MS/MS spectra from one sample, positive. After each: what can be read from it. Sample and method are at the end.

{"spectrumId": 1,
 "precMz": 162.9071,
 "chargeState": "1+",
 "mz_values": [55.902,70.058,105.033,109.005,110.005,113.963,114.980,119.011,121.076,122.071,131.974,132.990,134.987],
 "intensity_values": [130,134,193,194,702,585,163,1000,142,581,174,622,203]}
No annotation. Observed at 7.4 min.

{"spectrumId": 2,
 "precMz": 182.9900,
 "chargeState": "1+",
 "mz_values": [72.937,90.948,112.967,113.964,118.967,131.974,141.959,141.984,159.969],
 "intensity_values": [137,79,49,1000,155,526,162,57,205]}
Reads as inorganic or metal-containing ion. Observed at 7.2 min.

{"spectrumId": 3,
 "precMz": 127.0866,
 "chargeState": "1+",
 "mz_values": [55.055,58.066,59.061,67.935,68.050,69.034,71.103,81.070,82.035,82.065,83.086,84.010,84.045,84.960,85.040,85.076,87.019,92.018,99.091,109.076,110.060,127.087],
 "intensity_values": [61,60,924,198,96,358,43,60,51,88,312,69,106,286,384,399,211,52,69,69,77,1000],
 "assignment": ["C4H7+ (loss of C2H4N2O)","C3H8N+ (loss of C3H3NO)","C2H7N2+ (loss of C4H4O)","","C4H6N+ (loss of C2H5NO)","C4H5O+ (loss of C2H6N2)","","","","C5H8N+ (loss of CH3NO)","","","C4H6NO+ (loss of C2H5N)","","C3H5N2O+ (loss of C3H6)","C4H9N2+ (loss of C2H2O)","","","C5H11N2+ (loss of CO)","C6H9N2+ (loss of H2O)","C6H8NO+ (loss of NH3)","precursor"]}
Tentatively 2,4-dimethyl-4,5-dihydro-1H-pyrimidin-6-one, CC1=NC(C)CC(=O)N1 (C6H10N2O, [M+H]+). Observed at 7.2 min.
Candidates for C6H10N2O [M+H]+, with the chance of each: 0.61 2,4-dimethyl-4,5-dihydro-1H-pyrimidin-6-one, CC1=NC(C)CC(=O)N1; 0.04 2-methyl-1,4,5,6-tetrahydro-1,3-diazepin-7-one, CC1=NCCCC(=O)N1; 0.35 something else

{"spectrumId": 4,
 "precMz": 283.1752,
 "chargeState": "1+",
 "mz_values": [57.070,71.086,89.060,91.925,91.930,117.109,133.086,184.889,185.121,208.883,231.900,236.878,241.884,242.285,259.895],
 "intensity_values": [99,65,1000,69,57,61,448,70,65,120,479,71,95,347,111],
 "assignment": ["C4H9+","C5H11+","C4H9O2+","","","","C6H13O3+","","","","","","","",""]}
Tentatively Hexaethylene glycol, OCCOCCOCCOCCOCCOCCO or a related isomer (C12H26O7, [M+H]+). Class: Organooxygen compounds. Observed at 7.0 min.
Candidates for C12H26O7 [M+H]+, with the chance of each: 0.43 Hexaethylene glycol, OCCOCCOCCOCCOCCOCCO; 0.57 something else

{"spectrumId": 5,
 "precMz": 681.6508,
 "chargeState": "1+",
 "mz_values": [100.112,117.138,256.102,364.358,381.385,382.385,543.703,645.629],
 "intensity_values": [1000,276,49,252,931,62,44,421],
 "assignment": ["C6H14N+","C6H17N2+","","C24H46NO+","C24H49N2O+","","","C42H81N2O2+ (loss of 2 H2O)"]}
Tentatively CCCCCCC(O)CCCCCCCCCCC(=O)NCCCCCCNC(=O)CCCCCCCCCCC(O)CCCCCC or a related isomer (C42H84N2O4, [M+H]+). Class: Fatty Acyls. Observed at 7.1 min.
Candidates for C42H84N2O4 [M+H]+, with the chance of each: 0.58 CCCCCCC(O)CCCCCCCCCCC(=O)NCCCCCCNC(=O)CCCCCCCCCCC(O)CCCCCC; 0.42 something else

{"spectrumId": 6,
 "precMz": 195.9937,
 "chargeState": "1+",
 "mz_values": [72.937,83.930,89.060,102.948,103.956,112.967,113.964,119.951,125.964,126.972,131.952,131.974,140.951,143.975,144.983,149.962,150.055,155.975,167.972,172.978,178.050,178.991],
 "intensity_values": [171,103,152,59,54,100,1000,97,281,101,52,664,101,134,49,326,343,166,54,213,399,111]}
Reads as inorganic or metal-containing ion. Observed at 7.3 min.

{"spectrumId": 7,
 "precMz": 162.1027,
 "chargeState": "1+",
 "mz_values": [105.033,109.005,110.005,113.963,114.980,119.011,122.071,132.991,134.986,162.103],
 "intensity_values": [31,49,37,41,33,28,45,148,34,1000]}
Tentative composition C9H12N3+. This spectrum alone may not be enough to confirm it. Observed at 7.2 min.

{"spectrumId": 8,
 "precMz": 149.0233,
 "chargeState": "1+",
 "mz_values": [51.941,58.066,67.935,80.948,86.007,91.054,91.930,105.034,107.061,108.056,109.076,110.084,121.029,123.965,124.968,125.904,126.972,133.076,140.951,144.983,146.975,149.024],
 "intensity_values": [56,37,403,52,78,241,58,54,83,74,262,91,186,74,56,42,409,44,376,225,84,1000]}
Ion formula C8H5O3+; adduct and structure open. This scan alone may not settle the call. Observed at 7.4 min.

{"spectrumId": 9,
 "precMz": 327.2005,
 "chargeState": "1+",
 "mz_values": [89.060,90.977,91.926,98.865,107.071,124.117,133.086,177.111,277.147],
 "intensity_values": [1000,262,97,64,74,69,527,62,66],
 "assignment": ["C4H9O2+","","","","C4H11O3+","","C6H13O3+","",""]}
Likely heptaethylene glycol, OCCOCCOCCOCCOCCOCCOCCO (C14H30O8, [M+H]+). Class: Organooxygen compounds. Observed at 7.4 min.
Candidates for C14H30O8 [M+H]+, with the chance of each: 0.86 heptaethylene glycol, OCCOCCOCCOCCOCCOCCOCCO; 0.14 something else

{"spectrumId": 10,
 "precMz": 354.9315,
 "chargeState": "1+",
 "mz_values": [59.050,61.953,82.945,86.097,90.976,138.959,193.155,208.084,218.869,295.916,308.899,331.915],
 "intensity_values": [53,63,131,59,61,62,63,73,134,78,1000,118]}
Reads as inorganic or metal-containing ion. Observed at 7.0 min.

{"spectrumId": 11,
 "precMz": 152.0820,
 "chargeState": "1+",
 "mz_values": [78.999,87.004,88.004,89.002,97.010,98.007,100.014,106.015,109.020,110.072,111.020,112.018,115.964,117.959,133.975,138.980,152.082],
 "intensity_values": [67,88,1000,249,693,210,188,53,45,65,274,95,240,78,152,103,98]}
Tentative composition C7H10N3O+. This spectrum alone may not be enough to confirm it. Much of the strong signal is not assigned to this ion. Observed at 7.5 min.

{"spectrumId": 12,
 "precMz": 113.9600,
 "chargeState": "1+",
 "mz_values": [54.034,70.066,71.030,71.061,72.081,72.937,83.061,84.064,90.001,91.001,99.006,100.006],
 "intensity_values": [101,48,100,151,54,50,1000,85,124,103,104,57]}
Unassigned. Observed at 7.5 min.

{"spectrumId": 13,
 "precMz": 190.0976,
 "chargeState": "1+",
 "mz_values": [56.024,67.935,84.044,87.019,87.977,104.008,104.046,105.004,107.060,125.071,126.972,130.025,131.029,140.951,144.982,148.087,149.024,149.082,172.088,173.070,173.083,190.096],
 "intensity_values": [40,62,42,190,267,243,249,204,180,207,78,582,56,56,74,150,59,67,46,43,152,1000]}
Precursor loses C2H2O to 148.087. By mass alone: 172.088 C10H10N3+, 149.082 C7H9N4+, 148.087 C8H10N3+, 107.060 C6H7N2+, 84.044 C4H6NO+. Observed at 7.2 min.

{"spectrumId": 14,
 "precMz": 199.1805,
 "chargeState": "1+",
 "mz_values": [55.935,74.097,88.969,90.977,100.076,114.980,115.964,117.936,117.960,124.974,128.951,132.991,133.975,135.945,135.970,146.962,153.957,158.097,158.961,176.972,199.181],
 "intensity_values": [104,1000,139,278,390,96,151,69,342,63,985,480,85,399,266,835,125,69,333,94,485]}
Tentative composition C11H23N2O+. Much of the strong signal is not assigned to this ion. Observed at 7.5 min.

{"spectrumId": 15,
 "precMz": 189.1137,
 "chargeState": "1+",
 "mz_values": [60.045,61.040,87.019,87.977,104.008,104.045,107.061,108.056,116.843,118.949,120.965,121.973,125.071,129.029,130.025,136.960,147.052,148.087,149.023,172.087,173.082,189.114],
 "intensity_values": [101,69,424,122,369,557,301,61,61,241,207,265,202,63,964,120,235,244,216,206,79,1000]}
Tentative composition C10H13N4+. This spectrum alone may not be enough to confirm it. Much of the strong signal is not assigned to this ion. Observed at 7.3 min.

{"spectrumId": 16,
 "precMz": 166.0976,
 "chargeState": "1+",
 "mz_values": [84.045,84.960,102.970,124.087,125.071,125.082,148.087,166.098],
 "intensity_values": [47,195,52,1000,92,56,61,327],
 "assignment": ["C4H6NO+ (loss of C4H6N2)","","","C6H10N3+ (loss of C2H2O)","C6H9N2O+ (loss of C2H3N)","","C8H10N3+ (loss of H2O)","precursor"]}
Ion C8H12N3O+, likely [M+H]+ of C8H11N3O; structure open. Observed at 7.1 min.
Candidates for C8H11N3O [M+H]+, with the chance of each: 0.08 N-(2,4-diaminophenyl)acetamide, CC(=O)Nc1ccc(N)cc1N; 0.05 CC(=O)Nc1cnc(C)nc1C (in silico); 0.03 N-(2,5-dimethylpyrimidin-4-yl)acetamide, CC(=O)Nc1nc(C)ncc1C (in silico); 0.84 something else

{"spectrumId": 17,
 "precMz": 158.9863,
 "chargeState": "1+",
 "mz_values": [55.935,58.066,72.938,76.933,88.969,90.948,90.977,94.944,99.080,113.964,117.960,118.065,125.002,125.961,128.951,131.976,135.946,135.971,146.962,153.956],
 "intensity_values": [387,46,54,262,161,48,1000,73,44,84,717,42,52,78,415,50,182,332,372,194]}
Reads as inorganic or metal-containing ion. Observed at 7.3 min.

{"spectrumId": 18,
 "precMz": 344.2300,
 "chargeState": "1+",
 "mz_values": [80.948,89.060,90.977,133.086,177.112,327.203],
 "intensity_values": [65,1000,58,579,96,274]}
Precursor loses NH3 to 327.203. By mass alone: 133.086 C6H13O3+, 89.060 C4H9O2+. Observed at 7.5 min.

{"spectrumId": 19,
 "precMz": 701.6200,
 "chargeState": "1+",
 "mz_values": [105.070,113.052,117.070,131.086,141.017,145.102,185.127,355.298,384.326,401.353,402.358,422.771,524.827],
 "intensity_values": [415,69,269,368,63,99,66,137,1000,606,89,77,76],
 "assignment": ["C8H9+","","C9H9+","C10H11+","","C11H13+","","","C26H42NO+","C26H45N2O+","","",""]}
Tentatively CCCCCCC(O)CCCCCCCCCCC(=O)NCc1cccc(CNC(=O)CCCCCCCCCCC(O)CCCCCC)c1 or a related isomer (C44H80N2O4, [M+H]+). Observed at 7.1 min.
Candidates for C44H80N2O4 [M+H]+, with the chance of each: 0.51 CCCCCCC(O)CCCCCCCCCCC(=O)NCc1cccc(CNC(=O)CCCCCCCCCCC(O)CCCCCC)c1; 0.49 something else

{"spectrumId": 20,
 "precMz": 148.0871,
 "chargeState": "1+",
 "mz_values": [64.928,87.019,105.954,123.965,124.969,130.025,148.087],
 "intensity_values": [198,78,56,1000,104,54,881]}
Tentative composition C8H10N3+. This spectrum alone may not be enough to confirm it. Much of the strong signal is not assigned to this ion. Observed at 7.2 min.

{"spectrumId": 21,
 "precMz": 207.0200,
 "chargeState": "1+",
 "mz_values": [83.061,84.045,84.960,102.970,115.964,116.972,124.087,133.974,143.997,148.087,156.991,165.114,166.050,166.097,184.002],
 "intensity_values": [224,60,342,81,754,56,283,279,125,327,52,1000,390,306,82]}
No confident match or formula. Observed at 7.1 min.

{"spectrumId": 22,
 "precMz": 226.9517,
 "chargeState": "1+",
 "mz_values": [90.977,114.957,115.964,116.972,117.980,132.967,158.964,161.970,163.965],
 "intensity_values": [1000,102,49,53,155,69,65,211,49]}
Reads as inorganic or metal-containing ion. Observed at 7.1 min.

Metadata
Instrument: Q Exactive
Preparation in this study: DDA LC-MS/MS on Q Exactive; plasma (NIST SRM 1950) alone or spiked with PEG or swab extract.
Run type: standard
Material: polyethylene glycol
Method: DDA, Q Exactive
Study: KendrickMassFilter EvaluationDataset PUBLIC
Repository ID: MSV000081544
